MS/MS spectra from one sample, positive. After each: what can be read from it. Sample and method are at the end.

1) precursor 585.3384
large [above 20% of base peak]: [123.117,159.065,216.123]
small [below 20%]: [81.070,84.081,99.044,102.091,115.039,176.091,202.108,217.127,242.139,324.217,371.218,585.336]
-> Ion formula probably C29H49N2O10+. RT 207 s.
Peak formulas, by exact mass: 81.070 C6H9+; 84.081 C5H10N+; 99.044 C5H7O2+; 102.091 C5H12NO+; 115.039 C5H7O3+; 123.117 C9H15+; 159.065 C7H11O4+; 202.108 C9H16NO4+; 216.123 C10H18NO4+; 242.139 C12H20NO4+; 324.217 C18H30NO4+; 371.218 C18H31N2O6+; 585.336 C29H49N2O10+ (precursor)

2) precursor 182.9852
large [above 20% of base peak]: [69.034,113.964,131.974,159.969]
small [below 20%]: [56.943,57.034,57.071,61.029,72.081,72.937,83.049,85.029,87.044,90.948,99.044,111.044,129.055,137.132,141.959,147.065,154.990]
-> Likely inorganic or metal-containing ion. RT 208 s.

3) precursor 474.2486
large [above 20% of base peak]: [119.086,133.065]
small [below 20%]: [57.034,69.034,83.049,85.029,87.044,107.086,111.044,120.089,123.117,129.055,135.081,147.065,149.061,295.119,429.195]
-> Ranked ion formulas (unconfirmed): C26H36NO7+ (88% of fragment height). Under C26H36NO7+: main product ions: 149.061 C9H9O2+, 147.065 C6H11O4+, 135.081 C9H11O+, 133.065 C9H9O+, 129.055 C6H9O3+, 119.086 C9H11+, 69.034 C4H5O+. RT 208 s.

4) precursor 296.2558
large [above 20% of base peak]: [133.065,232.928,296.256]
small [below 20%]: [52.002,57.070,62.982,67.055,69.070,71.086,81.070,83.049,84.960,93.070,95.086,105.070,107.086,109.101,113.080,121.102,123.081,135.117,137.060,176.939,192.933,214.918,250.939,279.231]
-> By mass alone: 95.086 C7H11+, 81.070 C6H9+, 67.055 C5H7+. RT 209 s.

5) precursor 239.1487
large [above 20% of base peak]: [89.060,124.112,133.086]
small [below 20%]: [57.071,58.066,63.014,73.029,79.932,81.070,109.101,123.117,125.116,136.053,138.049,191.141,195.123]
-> [M+H]+ of C10H22O6; best candidate, uncertain: pentaethylene glycol, OCCOCCOCCOCCOCCO. A better scan would help confirm this. RT 210 s.
Peak formulas, by exact mass: 57.071 C4H9+; 73.029 C3H5O2+; 81.070 C6H9+; 89.060 C4H9O2+; 109.101 C8H13+; 123.117 C9H15+; 133.086 C6H13O3+; 195.123 C8H19O5+ (C2H4O lost)
Structure candidates for C10H22O6 [M+H]+, most likely first: pentaethylene glycol, OCCOCCOCCOCCOCCO (0.61); 4-[2-[2-(2-hydroxyethoxy)ethoxy]ethoxy]butane-1,3-diol, OCCOCCOCCOCC(O)CCO (0.03); something else (0.36)

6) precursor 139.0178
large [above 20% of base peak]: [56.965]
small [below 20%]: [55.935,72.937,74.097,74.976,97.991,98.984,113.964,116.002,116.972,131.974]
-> Likely inorganic or metal-containing ion. RT 211 s.

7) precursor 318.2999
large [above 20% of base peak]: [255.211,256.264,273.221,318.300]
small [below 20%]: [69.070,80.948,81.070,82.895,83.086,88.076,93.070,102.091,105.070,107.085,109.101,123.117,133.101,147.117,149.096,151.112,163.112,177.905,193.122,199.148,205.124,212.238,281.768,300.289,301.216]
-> Composition C18H40NO3+; not identified further. RT 212 s.

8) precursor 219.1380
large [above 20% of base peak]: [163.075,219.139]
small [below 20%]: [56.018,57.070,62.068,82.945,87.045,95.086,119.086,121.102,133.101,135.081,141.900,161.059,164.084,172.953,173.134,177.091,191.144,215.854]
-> Ion formula probably C14H19O2+. RT 213 s.
Peak formulas, by exact mass: 57.070 C4H9+; 87.045 C4H7O2+; 95.086 C7H11+; 119.086 C9H11+; 121.102 C9H13+ (C5H6O2 lost); 133.101 C10H13+ (C4H6O2 lost); 135.081 C9H11O+ (C5H8O lost); 161.059 C10H9O2+ (C4H10 lost); 163.075 C10H11O2+ (C4H8 lost); 164.084 C10H12O2+•; 177.091 C11H13O2+ (C3H6 lost); 191.144 C13H19O+ (CO lost); 219.139 C14H19O2+ (precursor)

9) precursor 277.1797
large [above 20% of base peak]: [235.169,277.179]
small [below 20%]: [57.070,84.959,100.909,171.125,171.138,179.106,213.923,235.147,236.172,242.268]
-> Ion C17H25O3+, likely [M+H]+ of C17H24O3; structure open. RT 214 s.
Peak formulas, by exact mass: 57.070 C4H9+; 171.138 C10H19O2+; 179.106 C11H15O2+ (C6H10O lost); 235.169 C15H23O2+ (C2H2O lost); 277.179 C17H25O3+ (precursor)
Structure candidates for C17H24O3 [M+H]+, most likely first: (2,6-ditert-butyl-4-formylphenyl) acetate, CC(=O)Oc1c(C(C)(C)C)cc(C=O)cc1C(C)(C)C (0.21); (2,4-ditert-butyl-6-formylphenyl) acetate, CC(=O)Oc1c(C=O)cc(C(C)(C)C)cc1C(C)(C)C (0.05); (3,6-ditert-butyl-2-formylphenyl) acetate, CC(=O)Oc1c(C(C)(C)C)ccc(C(C)(C)C)c1C=O (0.03); CC(=O)OC=C1C=C(C(C)(C)C)C(=O)C(C(C)(C)C)=C1 (0.03); something else (0.68)

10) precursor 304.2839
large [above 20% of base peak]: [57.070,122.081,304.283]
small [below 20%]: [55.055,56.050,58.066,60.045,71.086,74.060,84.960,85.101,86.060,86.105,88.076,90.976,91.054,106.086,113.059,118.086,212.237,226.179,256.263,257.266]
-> Ion C17H38NO3+, likely [M+H]+ of C17H37NO3; structure open. Likely class: Organonitrogen compounds. RT 215 s.
Peak formulas, by exact mass: 56.050 C3H6N+; 57.070 C4H9+; 58.066 C3H8N+; 71.086 C5H11+; 74.060 C3H8NO+; 85.101 C6H13+; 86.060 C4H8NO+; 88.076 C4H10NO+; 91.054 C7H7+; 113.059 C6H9O2+; 118.086 C5H12NO2+; 122.081 C4H12NO3+; 256.263 C16H34NO+ (CH4O2 lost); 304.283 C17H38NO3+ (precursor)
Structure candidates for C17H37NO3 [M+H]+, most likely first: N,N-bis(2-hydroxyethyl)tridecan-1-amine oxide, CCCCCCCCCCCCC[N+]([O-])(CCO)CCO (0.49); something else (0.51)

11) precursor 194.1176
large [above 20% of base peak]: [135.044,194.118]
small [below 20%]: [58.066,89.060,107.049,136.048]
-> Ion C11H16NO2+, likely [M]+ of C11H16NO2; structure open. RT 215 s.
Peak formulas, by exact mass: 58.066 C3H8N+; 107.049 C7H7O+ (C4H9NO lost); 135.044 C8H7O2+ (C3H9N lost); 194.118 C11H16NO2+ (precursor)
Structure candidates for C11H16NO2 [M]+, most likely first: (4-carboxyphenyl)methyl-trimethylazanium, C[N+](C)(C)Cc1ccc(C(=O)O)cc1 (0.57); (3-carboxyphenyl)methyl-trimethylazanium, C[N+](C)(C)Cc1cccc(C(=O)O)c1 (0.06); something else (0.37)

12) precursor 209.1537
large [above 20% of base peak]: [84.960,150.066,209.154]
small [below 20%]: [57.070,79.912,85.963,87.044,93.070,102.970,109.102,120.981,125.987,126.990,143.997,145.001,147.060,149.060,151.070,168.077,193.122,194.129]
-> Composition C13H21O2+; not identified further. A better scan would help confirm this. RT 216 s.

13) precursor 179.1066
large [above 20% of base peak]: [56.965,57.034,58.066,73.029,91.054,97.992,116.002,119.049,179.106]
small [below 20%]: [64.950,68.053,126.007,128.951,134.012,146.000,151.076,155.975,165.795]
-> Ion C11H15O2+, likely [M+H]+ of C11H14O2; structure open. RT 216 s.
Peak formulas, by exact mass: 57.034 C3H5O+; 73.029 C3H5O2+; 91.054 C7H7+ (C4H8O2 lost); 119.049 C8H7O+ (C3H8O lost); 151.076 C9H11O2+ (C2H4 lost); 179.106 C11H15O2+ (precursor)
Structure candidates for C11H14O2 [M+H]+, most likely first: 1-(4-ethoxyphenyl)propan-1-one, CCOc1ccc(C(=O)CC)cc1 (0.10); something else (0.90)

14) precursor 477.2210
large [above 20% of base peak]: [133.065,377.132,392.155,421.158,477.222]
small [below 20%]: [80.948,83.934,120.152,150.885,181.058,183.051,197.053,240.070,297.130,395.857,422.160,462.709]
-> Ranked ion formulas (unconfirmed): C22H34N2NaO8+ (75% of fragment height). Neutral losses: C4H8 to 421.158. RT 217 s.

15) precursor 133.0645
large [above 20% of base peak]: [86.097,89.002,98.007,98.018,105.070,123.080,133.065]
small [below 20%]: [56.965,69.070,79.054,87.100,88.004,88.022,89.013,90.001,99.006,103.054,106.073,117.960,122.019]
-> Neutral losses: CO to 105.070. By mass alone: 105.070 C8H9+, 103.054 C8H7+, 86.097 C5H12N+, 79.054 C6H7+. Commonly read as 86.097 (leucine or isoleucine immonium), though other structures fit. RT 219 s.

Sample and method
Source given for the study: environmental samples
Mass spectrometer: Q Exactive
Preparation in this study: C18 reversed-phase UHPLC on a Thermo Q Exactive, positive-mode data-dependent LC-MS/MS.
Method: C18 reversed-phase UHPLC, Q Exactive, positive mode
Project: EMP 500 Metabolomics
Accession: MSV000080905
